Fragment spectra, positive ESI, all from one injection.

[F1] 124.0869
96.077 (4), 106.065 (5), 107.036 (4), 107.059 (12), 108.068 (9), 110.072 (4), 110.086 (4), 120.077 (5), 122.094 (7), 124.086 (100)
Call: C6H10N3+; most likely C6H9N3 as [M+H]+. No structure assigned. RT 12.2 min.

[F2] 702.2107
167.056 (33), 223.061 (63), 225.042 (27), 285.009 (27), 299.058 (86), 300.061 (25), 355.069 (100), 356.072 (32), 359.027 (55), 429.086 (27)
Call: Reads as siloxane background ion. Confidence 0.95. RT 8.7 min.

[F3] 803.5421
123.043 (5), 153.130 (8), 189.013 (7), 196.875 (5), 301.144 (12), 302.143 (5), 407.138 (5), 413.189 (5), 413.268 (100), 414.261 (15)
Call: Ion formula probably C48H76NaO8+. Confidence 0.60. RT 8.4 min.
Assigned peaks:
- m/z 414.261 C22H38O7+•
- m/z 413.268 C26H37O4+
- m/z 301.144 C18H21O4+
- m/z 123.043 C7H7O2+

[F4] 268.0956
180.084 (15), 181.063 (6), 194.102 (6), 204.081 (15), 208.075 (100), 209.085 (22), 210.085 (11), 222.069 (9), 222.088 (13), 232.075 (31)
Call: C16H14NO3+; most likely C16H13NO3 as [M+H]+. No structure assigned. Confidence 0.80. RT 3.6 min.
Assigned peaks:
- m/z 232.075 C16H10NO+
- m/z 208.075 C14H10NO+
- m/z 204.081 C15H10N+

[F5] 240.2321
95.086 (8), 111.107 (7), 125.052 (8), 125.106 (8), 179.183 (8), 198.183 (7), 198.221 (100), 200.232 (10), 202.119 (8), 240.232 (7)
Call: Ion formula probably C15H30NO+. Confidence 0.69. RT 12.3 min.
Assigned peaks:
- m/z 240.232 precursor
- m/z 198.221 C13H28N+
- m/z 95.086 C7H11+

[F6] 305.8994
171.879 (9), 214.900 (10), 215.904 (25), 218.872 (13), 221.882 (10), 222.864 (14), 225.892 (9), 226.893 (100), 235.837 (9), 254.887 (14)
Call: Reads as inorganic or metal-containing ion. Confidence 0.65. RT 12.6 min.

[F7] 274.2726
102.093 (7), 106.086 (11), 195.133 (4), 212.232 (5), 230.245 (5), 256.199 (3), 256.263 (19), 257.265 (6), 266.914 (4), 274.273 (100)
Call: Ion formula probably C16H36NO2+. RT 4.9 min.

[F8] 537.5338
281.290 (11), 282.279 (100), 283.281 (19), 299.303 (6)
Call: Tentatively N-[2-(hexadecanoylamino)ethyl]hexadecanamide, CCCCCCCCCCCCCCCC(=O)NCCNC(=O)CCCCCCCCCCCCCCC or a related isomer (C34H68N2O2, [M+H]+). Likely class: Fatty Acyls. Confidence 0.68. RT 10.4 min.
Assigned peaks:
- m/z 282.279 C18H36NO+
Chance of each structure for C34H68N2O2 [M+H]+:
- 0.68 N-[2-(hexadecanoylamino)ethyl]hexadecanamide, CCCCCCCCCCCCCCCC(=O)NCCNC(=O)CCCCCCCCCCCCCCC
- 0.32 something else

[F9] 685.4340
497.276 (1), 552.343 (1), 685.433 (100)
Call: The ion is C42H63NaO4P+. Another ion of the same compound would help confirm this. RT 10.2 min.

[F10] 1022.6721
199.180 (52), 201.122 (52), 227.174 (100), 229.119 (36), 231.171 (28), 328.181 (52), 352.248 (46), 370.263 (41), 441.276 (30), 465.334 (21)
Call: C52H92N7O13+; most likely C52H91N7O13 as [M+H]+. No structure assigned. Likely class: Peptidomimetics. Confidence 0.85. RT 7.9 min.
Assigned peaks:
- m/z 465.334 C27H41N6O+
- m/z 352.248 C20H34NO4+
- m/z 328.181 C22H22N3+
- m/z 231.171 C11H23N2O3+
- m/z 199.180 C11H23N2O+
Chance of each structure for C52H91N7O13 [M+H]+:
- 0.19 CC(C)CCCCCCCCCC1CC(=O)NC(CCC(=O)O)C(=O)NC(CC(C)C)C(=O)NC(CC(C)C)C(=O)NC(C(C)C)C(=O)NC(CC(=O)O)C(=O)NC(CC(C)C)C(=O)NC(C(C)C)C(=O)O1
- 0.06 CCC(C)CCCCCCCCC1CC(=O)NC(CCC(=O)O)C(=O)NC(CC(C)C)C(=O)NC(CC(C)C)C(=O)NC(C(C)C)C(=O)NC(CC(=O)O)C(=O)NC(CC(C)C)C(=O)NC(C(C)C)C(=O)O1
- 0.06 Surfactin, CCCCCCCCCCCC1CC(=O)NC(CCC(=O)O)C(=O)NC(CC(C)C)C(=O)NC(CC(C)C)C(=O)NC(C(C)C)C(=O)NC(CC(=O)O)C(=O)NC(CC(C)C)C(=O)NC(CC(C)C)C(=O)O1
- 0.69 something else

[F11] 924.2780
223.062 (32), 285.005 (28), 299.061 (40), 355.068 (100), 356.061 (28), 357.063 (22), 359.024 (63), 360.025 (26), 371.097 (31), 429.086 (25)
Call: Reads as siloxane background ion. Confidence 0.95. RT 9.8 min.

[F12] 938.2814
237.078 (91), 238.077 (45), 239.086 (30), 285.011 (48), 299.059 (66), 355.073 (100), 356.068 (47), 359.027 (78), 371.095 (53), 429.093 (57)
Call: Reads as siloxane background ion. Confidence 0.95. RT 9.4 min.

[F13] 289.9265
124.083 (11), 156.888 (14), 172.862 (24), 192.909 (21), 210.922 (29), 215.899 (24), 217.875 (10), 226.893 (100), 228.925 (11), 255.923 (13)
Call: Reads as inorganic or metal-containing ion. Confidence 0.65. RT 12.5 min.

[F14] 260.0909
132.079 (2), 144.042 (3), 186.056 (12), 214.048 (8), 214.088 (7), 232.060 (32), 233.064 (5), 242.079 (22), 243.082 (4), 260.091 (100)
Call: C14H14NO4+; most likely C14H13NO4 as [M+H]+. No structure assigned. RT 3.6 min.

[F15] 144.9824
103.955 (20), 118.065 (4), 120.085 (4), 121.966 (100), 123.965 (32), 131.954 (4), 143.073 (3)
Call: Reads as inorganic or metal-containing ion. Confidence 0.80. RT 12.2 min.

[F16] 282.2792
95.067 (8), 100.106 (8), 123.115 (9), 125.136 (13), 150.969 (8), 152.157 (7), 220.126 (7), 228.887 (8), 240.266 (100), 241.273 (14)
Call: Ion formula probably C18H36NO+. RT 12.3 min.

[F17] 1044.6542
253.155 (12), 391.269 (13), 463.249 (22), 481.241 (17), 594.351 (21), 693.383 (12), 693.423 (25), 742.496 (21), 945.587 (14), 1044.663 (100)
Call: Ion formula probably C52H91N7NaO13+. Confidence 0.58. RT 7.9 min.
Assigned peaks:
- m/z 1044.663 precursor
- m/z 945.587 C47H82N6NaO12+
- m/z 693.423 C38H61O11+
- m/z 253.155 C13H21N2O3+

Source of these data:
Sample origin: Streptomyces sp. DE2E
Mass spectrometer: maXis
Preparation in this study: UltiMate 3000 UPLC, Kinetex 1.7 µm C18 column (50 x 2.1 mm), maXis Q-TOF (Bruker) with ESI.
Study design: Peptides from Streptomyces sp. DE2E were profiled by LC-MS/MS.
Method: C18 reversed phase, maXis Q-TOF, ESI
Project: Peptides Streptomyces sp. DE2E
